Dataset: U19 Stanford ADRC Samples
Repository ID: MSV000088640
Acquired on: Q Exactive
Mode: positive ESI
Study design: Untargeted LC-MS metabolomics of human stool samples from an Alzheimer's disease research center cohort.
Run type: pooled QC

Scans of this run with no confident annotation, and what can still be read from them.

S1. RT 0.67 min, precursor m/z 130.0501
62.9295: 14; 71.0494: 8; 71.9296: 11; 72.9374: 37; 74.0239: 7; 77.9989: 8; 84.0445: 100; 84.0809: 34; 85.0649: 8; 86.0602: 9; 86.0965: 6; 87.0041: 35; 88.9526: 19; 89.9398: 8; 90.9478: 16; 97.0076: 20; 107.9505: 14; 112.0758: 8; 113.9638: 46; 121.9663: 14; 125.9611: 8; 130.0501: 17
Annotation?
Mass differences fit CH2O2 to 84.0445. Assigned ions: 86.0602 C4H8NO+, 84.0445 C4H6NO+. Likely formula C5H7NO3 ([M+H]+, ion C5H8NO3+). Some main peaks are unassigned, so the spectrum may be mixed.

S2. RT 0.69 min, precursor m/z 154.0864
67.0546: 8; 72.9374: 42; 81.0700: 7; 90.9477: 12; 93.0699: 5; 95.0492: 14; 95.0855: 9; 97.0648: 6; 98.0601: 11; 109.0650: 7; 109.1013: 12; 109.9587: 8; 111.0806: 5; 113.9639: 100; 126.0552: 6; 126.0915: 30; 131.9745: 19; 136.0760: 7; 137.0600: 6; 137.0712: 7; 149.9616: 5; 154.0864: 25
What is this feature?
Mass differences fit CO to 126.0915. Composition C8H12NO2+; not identified further. This scan alone may not settle the call. Some main peaks are unassigned, so the spectrum may be mixed.

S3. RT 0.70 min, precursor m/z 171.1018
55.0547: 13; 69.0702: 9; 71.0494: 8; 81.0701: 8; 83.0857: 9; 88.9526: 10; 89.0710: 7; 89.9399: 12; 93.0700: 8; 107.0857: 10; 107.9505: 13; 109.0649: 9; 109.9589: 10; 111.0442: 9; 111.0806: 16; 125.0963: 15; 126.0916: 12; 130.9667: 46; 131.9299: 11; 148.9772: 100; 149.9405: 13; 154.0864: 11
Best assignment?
Mass differences fit CH2O2 to 125.0963, C2H4O2 to 111.0806, CH2O2 + H2O to 107.0857. Peaks explained: 125.0963 C8H13O+, 111.0806 C7H11O+, 111.0442 C6H7O2+, 107.0857 C8H11+, 69.0702 C5H9+, 55.0547 C4H7+. Likely formula C9H14O3 ([M+H]+, ion C9H15O3+). Some main peaks are unassigned, so the spectrum may be mixed.

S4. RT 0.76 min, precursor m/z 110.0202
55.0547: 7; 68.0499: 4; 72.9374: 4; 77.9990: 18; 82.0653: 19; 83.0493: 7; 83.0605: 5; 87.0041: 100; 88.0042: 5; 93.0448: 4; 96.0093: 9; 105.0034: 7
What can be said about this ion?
Likely magnesium adduct ion: MgC2H4N3O+. This scan alone may not settle the call. Confidence 0.89.

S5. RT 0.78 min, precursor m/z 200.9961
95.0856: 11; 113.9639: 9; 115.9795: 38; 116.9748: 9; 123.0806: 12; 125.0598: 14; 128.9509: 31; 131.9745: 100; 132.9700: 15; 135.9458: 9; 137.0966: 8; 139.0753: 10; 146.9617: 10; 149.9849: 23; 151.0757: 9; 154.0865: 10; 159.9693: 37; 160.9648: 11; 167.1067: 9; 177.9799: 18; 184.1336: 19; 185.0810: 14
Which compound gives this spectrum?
Likely inorganic or metal-containing ion. Confidence 0.80.

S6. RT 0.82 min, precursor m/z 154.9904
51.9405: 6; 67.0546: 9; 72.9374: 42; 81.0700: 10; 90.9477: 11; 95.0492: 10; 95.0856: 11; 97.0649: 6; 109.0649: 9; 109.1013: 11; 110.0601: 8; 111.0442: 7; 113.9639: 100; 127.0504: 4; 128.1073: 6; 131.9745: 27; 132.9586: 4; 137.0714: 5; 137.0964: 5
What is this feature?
Likely iron adduct ion: FeC4H7N2O+. Confidence 0.96.

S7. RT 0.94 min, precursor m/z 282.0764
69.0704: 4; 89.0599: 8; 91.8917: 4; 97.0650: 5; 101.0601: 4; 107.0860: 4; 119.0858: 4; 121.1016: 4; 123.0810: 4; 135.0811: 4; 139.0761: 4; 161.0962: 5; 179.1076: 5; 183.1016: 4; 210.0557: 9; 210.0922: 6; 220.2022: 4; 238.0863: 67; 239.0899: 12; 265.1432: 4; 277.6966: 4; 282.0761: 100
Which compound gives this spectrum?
Mass differences fit CO2 to 238.0863. Ion formula probably C16H12NO4+. Confidence 0.60.

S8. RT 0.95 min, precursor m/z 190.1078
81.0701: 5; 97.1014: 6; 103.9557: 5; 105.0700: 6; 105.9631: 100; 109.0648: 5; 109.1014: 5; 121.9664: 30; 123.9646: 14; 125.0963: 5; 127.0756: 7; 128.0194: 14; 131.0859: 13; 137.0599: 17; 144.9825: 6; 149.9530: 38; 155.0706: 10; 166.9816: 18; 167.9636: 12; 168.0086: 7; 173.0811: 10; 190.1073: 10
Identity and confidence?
Mass differences fit H2O + NH3 to 155.0706. Peaks explained: 173.0811 C8H13O4+, 155.0706 C8H11O3+, 137.0599 C8H9O2+, 127.0756 C7H11O2+. Ion formula probably C8H16NO4+. Some main peaks are unassigned, so the spectrum may be mixed.

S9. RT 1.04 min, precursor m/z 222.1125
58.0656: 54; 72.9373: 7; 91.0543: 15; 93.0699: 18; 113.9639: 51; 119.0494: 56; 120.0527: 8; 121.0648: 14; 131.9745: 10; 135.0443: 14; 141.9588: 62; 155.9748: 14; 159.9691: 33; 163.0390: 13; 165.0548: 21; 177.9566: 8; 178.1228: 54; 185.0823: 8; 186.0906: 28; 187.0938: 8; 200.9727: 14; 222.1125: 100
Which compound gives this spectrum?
Mass differences fit 2 H2O to 186.0906, CO2 to 178.1228, C3H9N to 163.0390, C5H7NO3 to 93.0699. Composition C12H16NO3+; not identified further. Confidence 1.00.

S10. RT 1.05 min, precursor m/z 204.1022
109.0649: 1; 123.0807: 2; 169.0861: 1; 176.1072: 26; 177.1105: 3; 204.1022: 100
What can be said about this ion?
Mass differences fit CO to 176.1072. Fragment formulas: 176.1072 C11H14NO+, 123.0807 C8H11O+. Ion formula probably C12H14NO2+. Confidence 0.67.

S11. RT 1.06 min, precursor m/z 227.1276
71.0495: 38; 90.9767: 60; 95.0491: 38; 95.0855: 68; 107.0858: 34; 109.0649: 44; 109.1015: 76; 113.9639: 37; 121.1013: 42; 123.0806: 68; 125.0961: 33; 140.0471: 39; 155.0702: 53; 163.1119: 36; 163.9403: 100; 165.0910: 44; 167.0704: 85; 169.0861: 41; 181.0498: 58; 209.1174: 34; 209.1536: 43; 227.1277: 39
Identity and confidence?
Mass differences fit H2O to 209.1174, CH2O2 + H2O to 163.1119, C5H8O4 to 95.0855. Main product ions: 167.0704 C9H11O3+, 123.0806 C8H11O+, 109.1015 C8H13+. Likely formula C12H18O4 ([M+H]+, ion C12H19O4+). Confidence 0.87.

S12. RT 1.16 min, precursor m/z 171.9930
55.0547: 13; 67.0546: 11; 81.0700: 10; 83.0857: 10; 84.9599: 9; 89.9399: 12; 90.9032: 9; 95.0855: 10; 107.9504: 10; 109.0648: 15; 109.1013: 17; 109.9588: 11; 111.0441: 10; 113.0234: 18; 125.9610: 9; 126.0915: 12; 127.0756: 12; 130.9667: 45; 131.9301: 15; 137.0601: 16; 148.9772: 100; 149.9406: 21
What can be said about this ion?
Likely inorganic or metal-containing ion. This scan alone may not settle the call. Confidence 0.78.

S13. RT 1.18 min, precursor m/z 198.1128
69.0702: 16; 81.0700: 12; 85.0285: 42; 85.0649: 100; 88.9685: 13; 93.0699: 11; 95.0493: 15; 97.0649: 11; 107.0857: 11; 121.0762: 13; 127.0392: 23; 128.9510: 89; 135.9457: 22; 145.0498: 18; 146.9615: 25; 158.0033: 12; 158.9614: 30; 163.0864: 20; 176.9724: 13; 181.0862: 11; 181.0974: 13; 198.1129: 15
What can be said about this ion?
Mass differences fit NH3 to 181.0862, C5H7NO3 to 69.0702. By mass alone: 127.0392 C6H7O3+, 95.0493 C6H7O+, 85.0649 C5H9O+, 85.0285 C4H5O2+, 69.0702 C5H9+.

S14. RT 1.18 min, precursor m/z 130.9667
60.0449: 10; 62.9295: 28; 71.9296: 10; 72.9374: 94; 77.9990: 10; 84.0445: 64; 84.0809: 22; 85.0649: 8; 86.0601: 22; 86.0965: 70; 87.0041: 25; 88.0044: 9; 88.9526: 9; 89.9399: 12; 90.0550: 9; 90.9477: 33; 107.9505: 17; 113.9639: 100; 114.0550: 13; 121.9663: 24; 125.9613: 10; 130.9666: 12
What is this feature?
Likely iron adduct ion: FeC2H5NO2+. Confidence 0.97.

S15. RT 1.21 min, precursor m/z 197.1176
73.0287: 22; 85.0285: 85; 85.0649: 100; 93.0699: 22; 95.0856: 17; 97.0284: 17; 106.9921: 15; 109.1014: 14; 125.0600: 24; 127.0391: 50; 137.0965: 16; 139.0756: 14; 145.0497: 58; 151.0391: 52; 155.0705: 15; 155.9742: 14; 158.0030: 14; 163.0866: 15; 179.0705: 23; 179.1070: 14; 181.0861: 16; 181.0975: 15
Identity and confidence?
Mass differences fit H2O to 179.1070, C3H6 to 155.0705, C2H4O2 to 137.0965. By mass alone: 127.0391 C6H7O3+, 125.0600 C7H9O2+, 85.0649 C5H9O+, 85.0285 C4H5O2+, 73.0287 C3H5O2+.

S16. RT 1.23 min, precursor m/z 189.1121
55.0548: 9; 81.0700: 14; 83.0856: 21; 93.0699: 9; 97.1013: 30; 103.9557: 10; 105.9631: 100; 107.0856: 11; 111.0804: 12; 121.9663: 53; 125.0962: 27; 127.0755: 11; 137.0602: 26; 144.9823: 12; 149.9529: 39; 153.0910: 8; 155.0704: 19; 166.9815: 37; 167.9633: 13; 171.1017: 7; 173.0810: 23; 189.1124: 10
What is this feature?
Mass differences fit CH2O2 + H2O to 125.0962. Assigned ions: 125.0962 C8H13O+, 97.1013 C7H13+. Likely formula C9H16O4 ([M+H]+, ion C9H17O4+). Some main peaks are unassigned, so the spectrum may be mixed.

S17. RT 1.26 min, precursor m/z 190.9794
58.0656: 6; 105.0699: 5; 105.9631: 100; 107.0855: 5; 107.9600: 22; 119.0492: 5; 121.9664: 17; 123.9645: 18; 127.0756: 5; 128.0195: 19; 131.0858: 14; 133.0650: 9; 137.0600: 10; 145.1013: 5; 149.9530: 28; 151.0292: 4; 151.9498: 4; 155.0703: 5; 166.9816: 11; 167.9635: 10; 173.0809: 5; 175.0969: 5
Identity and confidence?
Not annotated.

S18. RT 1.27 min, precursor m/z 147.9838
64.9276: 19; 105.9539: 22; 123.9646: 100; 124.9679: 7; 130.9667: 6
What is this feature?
Likely inorganic or metal-containing ion. Confidence 0.80.

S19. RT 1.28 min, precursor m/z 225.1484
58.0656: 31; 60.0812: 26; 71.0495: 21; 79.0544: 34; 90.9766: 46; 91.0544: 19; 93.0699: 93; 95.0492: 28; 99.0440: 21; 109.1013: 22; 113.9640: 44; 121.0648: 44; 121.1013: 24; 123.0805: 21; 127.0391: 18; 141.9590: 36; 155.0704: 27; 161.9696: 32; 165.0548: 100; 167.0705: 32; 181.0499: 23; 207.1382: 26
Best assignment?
Mass differences fit H2O to 207.1382. Main product ions: 167.0705 C9H11O3+, 121.0648 C8H9O+, 93.0699 C7H9+, 79.0544 C6H7+. Likely formula C13H20O3 ([M+H]+, ion C13H21O3+). Confidence 0.96.

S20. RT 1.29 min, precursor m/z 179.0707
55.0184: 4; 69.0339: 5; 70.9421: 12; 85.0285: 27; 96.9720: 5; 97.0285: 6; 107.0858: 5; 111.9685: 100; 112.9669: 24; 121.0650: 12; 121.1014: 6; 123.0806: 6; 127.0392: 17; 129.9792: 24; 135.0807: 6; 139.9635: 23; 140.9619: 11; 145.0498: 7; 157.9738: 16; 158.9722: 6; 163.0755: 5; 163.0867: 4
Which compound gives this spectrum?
Assigned ions: 127.0392 C6H7O3+, 121.0650 C8H9O+, 97.0285 C5H5O2+, 85.0285 C4H5O2+. Ion formula probably C10H11O3+. Some main peaks are unassigned, so the spectrum may be mixed.

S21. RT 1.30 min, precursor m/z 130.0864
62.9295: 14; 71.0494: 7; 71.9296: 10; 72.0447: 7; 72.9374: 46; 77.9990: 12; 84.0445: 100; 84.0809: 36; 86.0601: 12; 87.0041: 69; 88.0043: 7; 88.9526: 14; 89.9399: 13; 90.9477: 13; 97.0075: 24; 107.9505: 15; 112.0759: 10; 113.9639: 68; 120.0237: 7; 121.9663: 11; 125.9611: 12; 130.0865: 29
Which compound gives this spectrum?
Mass differences fit H2O to 112.0759, CH2O2 to 84.0809, C2H6O to 84.0445. Main product ions: 86.0601 C4H8NO+, 84.0809 C5H10N+, 84.0445 C4H6NO+. Likely formula C6H11NO2 ([M+H]+, ion C6H12NO2+). Some main peaks are unassigned, so the spectrum may be mixed.

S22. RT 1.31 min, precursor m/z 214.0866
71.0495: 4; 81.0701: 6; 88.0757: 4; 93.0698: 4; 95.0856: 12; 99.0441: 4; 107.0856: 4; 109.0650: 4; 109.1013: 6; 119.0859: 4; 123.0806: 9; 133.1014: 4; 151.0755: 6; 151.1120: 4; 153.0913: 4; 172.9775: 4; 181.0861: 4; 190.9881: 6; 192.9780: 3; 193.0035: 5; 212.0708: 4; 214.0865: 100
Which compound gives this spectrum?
Ion formula probably C13H12NO2+. Another ion of the same compound would help confirm this.
